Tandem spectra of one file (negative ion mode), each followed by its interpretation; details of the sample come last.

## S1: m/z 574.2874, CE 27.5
531.279; 3320
433.222; 4351
399.239; 10000 (C21H35O7-)
375.180; 1740
161.046; 3291 (C6H9O5-)
113.025; 1830 (C5H5O3-)
101.025; 3511 (C4H5O3-)
89.024; 2830 (C3H5O3-)
71.014; 4270 (C3H3O2-)
59.014; 4609 (C2H3O2-)
ID: Tentative composition C27H44NO12-.

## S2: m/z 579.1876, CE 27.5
457.151; 7798 (C24H25O9-)
415.140; 6372 (C22H23O8-)
383.115; 1470 (C21H19O7-)
367.084; 730 (C20H15O7-)
353.067; 840 (C19H13O7-)
293.047; 1390 (C17H9O5-)
121.030; 9771 (C7H5O2-)
82.954; 1980
61.988; 1060
59.014; 10000 (C2H3O2-)
ID: Tentative composition C31H31O11-.

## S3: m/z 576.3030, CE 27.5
533.295; 3999
401.255; 6392 (C21H37O7-)
161.046; 2250 (C6H9O5-)
131.035; 2500 (C5H7O4-)
113.024; 1650 (C5H5O3-)
101.025; 2209 (C4H5O3-)
89.025; 1689 (C3H5O3-)
71.014; 2891 (C3H3O2-)
61.988; 10000
59.014; 3450 (C2H3O2-)
ID: Tentative composition C27H46NO12-.

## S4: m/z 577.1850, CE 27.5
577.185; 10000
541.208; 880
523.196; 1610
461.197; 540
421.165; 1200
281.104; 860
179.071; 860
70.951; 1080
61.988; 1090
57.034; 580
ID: Neutral losses: HCl to 541.208. By mass alone: 57.034 C3H5O-. No confident formula. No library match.

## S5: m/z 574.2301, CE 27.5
574.228; 1070 (C29H36NO11- (precursor))
382.235; 1970
336.145; 1130 (C17H22NO6-)
294.135; 1180 (C15H20NO5-)
131.035; 1150 (C5H7O4-)
101.025; 1570 (C4H5O3-)
71.014; 1610 (C3H3O2-)
69.026; 3560
61.988; 10000
59.014; 3210 (C2H3O2-)
ID: Tentative composition C29H36NO11-.

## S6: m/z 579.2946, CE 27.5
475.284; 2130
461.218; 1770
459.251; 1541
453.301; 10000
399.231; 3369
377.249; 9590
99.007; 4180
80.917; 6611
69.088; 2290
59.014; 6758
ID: Neutral losses: C6H12O6 to 399.231. By mass alone: 59.014 C2H3O2-. No confident formula. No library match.

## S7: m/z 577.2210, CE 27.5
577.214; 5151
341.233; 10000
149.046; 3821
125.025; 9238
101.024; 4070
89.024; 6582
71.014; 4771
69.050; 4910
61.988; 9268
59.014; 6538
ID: By mass alone: 149.046 C5H9O5-, 125.025 C6H5O3-, 101.024 C4H5O3-, 89.024 C3H5O3-, 71.014 C3H3O2-, 59.014 C2H3O2-. Commonly read as 89.024 (lactate), though other structures fit. No confident formula. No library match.

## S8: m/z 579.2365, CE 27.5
579.241; 1479 (C30H40ClO9- (precursor))
544.263; 740
543.260; 10000 (C30H39O9- (HCl lost))
525.252; 1320 (C30H37O8- (H3ClO lost))
300.028; 650
137.061; 630 (C8H9O2-)
72.993; 2920 (C2HO3-)
71.014; 610 (C3H3O2-)
61.988; 7642
59.014; 660 (C2H3O2-)
ID: Tentative composition C30H40ClO9-.

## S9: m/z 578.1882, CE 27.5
355.118; 5102
302.039; 3425
301.034; 4571
300.028; 10000 (C15H8O7-•)
271.025; 6870
269.046; 3547 (C15H9O5-)
101.024; 3240 (C4H5O3-)
89.024; 8088 (C3H5O3-)
71.014; 4294 (C3H3O2-)
59.014; 8068 (C2H3O2-)
ID: Tentative composition C27H32NO13-.

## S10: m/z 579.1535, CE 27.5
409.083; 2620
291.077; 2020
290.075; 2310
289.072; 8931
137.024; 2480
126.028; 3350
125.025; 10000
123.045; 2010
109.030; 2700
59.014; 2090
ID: The ion at 289.072 would be the monomer if this is a proton-bound dimer. By mass alone: 137.024 C7H5O3-, 125.025 C6H5O3-, 123.045 C7H7O2-, 109.030 C6H5O2-, 59.014 C2H3O2-. Commonly read as 137.024 (hydroxybenzoate), though other structures fit. No confident formula. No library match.

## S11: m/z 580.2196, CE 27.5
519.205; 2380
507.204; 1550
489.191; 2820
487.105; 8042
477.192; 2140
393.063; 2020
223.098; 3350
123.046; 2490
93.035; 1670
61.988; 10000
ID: Ranked ion formulas (unconfirmed): C31H34NO10- (81% of fragment height). Assuming C31H34NO10-: fragments: 519.205 C30H31O8-, 507.204 C29H31O8-, 477.192 C28H29O7-, 393.063 C21H13O8-, 223.098 C12H15O4-, 123.046 C7H7O2-, 93.035 C6H5O-. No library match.

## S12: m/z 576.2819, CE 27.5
533.272; 2350
399.239; 2430 (C21H35O7-)
191.056; 2649 (C7H11O6-)
152.996; 2581
89.025; 2729 (C3H5O3-)
73.029; 3159 (C3H5O2-)
72.993; 4561 (C2HO3-)
71.014; 2739 (C3H3O2-)
61.988; 10000
59.014; 8188 (C2H3O2-)
ID: Tentative composition C30H42NO10-.

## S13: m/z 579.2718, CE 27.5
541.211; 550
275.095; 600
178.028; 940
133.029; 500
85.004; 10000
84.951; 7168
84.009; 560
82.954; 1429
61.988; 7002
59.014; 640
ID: By mass alone: 84.009 C3H2NO2-, 59.014 C2H3O2-. No confident formula. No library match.

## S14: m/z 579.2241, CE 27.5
99.045; 10000 (C5H7O2-)
96.960; 1130
80.965; 610
ID: Tentative composition C32H35O10-.

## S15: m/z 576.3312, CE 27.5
503.298; 590
502.294; 7139 (C25H45NO7P- (C3H6O2 lost))
278.220; 700
277.217; 10000 (C18H29O2-)
224.068; 1010
152.996; 440 (C3H6O5P-)
78.959; 3049 (O3P-)
61.988; 690
59.014; 2839 (C2H3O2-)
ID: Ion C28H51NO9P-, likely [M+CH3COO]- of C26H48NO7P; structure open.

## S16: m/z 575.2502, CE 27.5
515.229; 2061 (C28H35O9- (C2H4O2 lost))
457.187; 730 (C25H29O8-)
97.030; 450 (C5H5O2-)
59.014; 10000 (C2H3O2-)
ID: Tentative composition C30H39O11-.

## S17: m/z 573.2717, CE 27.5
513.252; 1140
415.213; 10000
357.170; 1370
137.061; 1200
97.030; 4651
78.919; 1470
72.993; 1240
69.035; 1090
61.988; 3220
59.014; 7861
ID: Neutral losses: C2H4O2 to 513.252. By mass alone: 137.061 C8H9O2-, 97.030 C5H5O2-, 72.993 C2HO3-, 69.035 C4H5O-, 59.014 C2H3O2-. Ranked ion formulas (unconfirmed): C32H37N4O6- (95% of fragment height). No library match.

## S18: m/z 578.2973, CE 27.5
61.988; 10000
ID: Tentative composition C30H44NO10-.

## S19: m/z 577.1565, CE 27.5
577.157; 6362 (C27H29O14- (precursor))
287.056; 2759 (C15H11O6-)
285.040; 1899
284.033; 10000 (C15H8O6-•)
269.046; 3779 (C15H9O5-)
259.061; 2300 (C14H11O5-)
255.030; 7642
227.035; 4551 (C13H7O4-)
151.004; 1070
125.025; 1580 (C6H5O3-)
ID: Tentatively CC1OC(OC2C(Oc3c(-c4ccc(O)cc4)oc4cc(O)cc(O)c4c3=O)OC(C)C(O)C2O)C(O)C(O)C1O or a related isomer (C27H30O14, [M-H]-). Class: Flavonoids.
Chance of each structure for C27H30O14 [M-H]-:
- CC1OC(OC2C(Oc3c(-c4ccc(O)cc4)oc4cc(O)cc(O)c4c3=O)OC(C)C(O)C2O)C(O)C(O)C1O, p=0.18
- something else, p=0.82

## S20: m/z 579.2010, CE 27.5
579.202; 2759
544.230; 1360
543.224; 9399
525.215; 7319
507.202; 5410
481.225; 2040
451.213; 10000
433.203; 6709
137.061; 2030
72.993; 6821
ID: Neutral losses: HCl to 543.224, H3PO4 to 481.225. By mass alone: 137.061 C8H9O2-, 72.993 C2HO3-. No confident formula. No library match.

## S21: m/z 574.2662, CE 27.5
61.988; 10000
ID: Ranked ion formulas (unconfirmed): C30H40NO10- (71% of fragment height). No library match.

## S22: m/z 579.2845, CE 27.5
579.284; 10000 (C27H47O11S- (precursor))
225.007; 1820 (C6H9O7S-)
164.986; 1541 (C4H5O5S-)
152.986; 1210 (C3H5O5S-)
148.991; 920 (C4H5O4S-)
122.976; 770 (C2H3O4S-)
94.981; 1960 (CH3O3S-)
80.965; 8081 (HO3S-)
79.957; 1290
71.014; 870 (C3H3O2-)
ID: Likely the lipid SQMG 18:2 (C27H48O11S, [M-H]-).

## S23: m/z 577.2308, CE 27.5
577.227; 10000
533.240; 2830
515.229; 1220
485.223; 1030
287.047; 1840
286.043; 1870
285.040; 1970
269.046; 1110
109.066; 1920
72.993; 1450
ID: By mass alone: 109.066 C7H9O-, 72.993 C2HO3-. Ranked ion formulas (unconfirmed): C30H33N4O8- (87% of fragment height). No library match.

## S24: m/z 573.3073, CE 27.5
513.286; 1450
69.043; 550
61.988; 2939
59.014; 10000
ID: Neutral losses: C2H4O2 to 513.286. By mass alone: 59.014 C2H3O2-. No confident formula. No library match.

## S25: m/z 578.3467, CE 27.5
505.314; 440
504.310; 5439 (C25H47NO7P- (C3H6O2 lost))
280.237; 770
279.233; 10000 (C18H31O2-)
224.069; 990 (C7H15NO5P-)
80.965; 460
78.959; 2581 (O3P-)
59.014; 1960 (C2H3O2-)
ID: Tentatively the lipid LPC 18:2 (C26H50NO7P, [M+CH3COO]-).

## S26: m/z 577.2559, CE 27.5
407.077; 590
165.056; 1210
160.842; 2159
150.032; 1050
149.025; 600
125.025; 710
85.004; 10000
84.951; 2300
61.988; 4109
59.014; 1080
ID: By mass alone: 125.025 C6H5O3-, 59.014 C2H3O2-. Ranked ion formulas (unconfirmed): C32H37N2O8- (60% of fragment height). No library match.

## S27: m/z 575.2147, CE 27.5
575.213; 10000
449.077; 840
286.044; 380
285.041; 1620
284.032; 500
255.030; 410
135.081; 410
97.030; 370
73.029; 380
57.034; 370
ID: By mass alone: 135.081 C9H11O-, 97.030 C5H5O2-, 73.029 C3H5O2-, 57.034 C3H5O-. Ranked ion formulas (unconfirmed): C30H31N4O8- (89% of fragment height). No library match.

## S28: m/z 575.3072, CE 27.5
515.286; 2040 (C26H43O10- (C2H4O2 lost))
383.244; 7510 (C21H35O6-)
161.046; 2419 (C6H9O5-)
131.035; 3220 (C5H7O4-)
113.025; 1600 (C5H5O3-)
101.024; 2581 (C4H5O3-)
85.030; 1630 (C4H5O2-)
71.014; 3469 (C3H3O2-)
61.988; 10000
59.014; 5298 (C2H3O2-)
ID: The ion is C28H47O12-. Class: Prenol lipids.

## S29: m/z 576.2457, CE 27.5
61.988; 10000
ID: Ranked ion formulas (unconfirmed): C29H38NO11- (84% of fragment height); C30H42NO6S2- (84% of fragment height). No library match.

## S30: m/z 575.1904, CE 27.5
449.088; 2930
289.072; 4980 (C15H13O6-)
287.056; 1470 (C15H11O6-)
285.041; 4260 (C15H9O6-)
161.025; 2419 (C9H5O3-)
125.025; 10000 (C6H5O3-)
123.046; 1801 (C7H7O2-)
89.025; 3020 (C3H5O3-)
71.014; 2350 (C3H3O2-)
59.014; 3130 (C2H3O2-)
ID: Tentative composition C26H36ClO12-.

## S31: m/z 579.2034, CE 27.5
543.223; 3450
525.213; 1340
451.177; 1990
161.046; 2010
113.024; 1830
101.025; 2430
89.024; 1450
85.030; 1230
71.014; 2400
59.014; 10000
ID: By mass alone: 113.024 C5H5O3-, 101.025 C4H5O3-, 89.024 C3H5O3-, 85.030 C4H5O2-, 71.014 C3H3O2-, 59.014 C2H3O2-. Commonly read as 113.024 (hexuronic acid or hexose fragment), though other structures fit. No confident formula. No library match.

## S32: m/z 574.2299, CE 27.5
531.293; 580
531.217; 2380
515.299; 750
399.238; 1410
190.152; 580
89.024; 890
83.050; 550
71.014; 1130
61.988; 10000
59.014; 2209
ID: By mass alone: 89.024 C3H5O3-, 83.050 C5H7O-, 71.014 C3H3O2-, 59.014 C2H3O2-. No confident formula. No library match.

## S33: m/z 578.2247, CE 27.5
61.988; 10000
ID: Tentative composition C28H36NO12-.

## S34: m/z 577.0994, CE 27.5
533.240; 3870
515.228; 1370
485.219; 1060
178.999; 10000
151.004; 3640
125.025; 1710 (C6H5O3-)
109.066; 2500 (C7H9O-)
107.014; 1130
72.993; 1630 (C2HO3-)
63.024; 970 (C5H3-)
ID: Tentative composition C29H21O13-.

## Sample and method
Organism listed for the study: Schisandra chinensis
Mass spectrometer: Q Exactive
Project: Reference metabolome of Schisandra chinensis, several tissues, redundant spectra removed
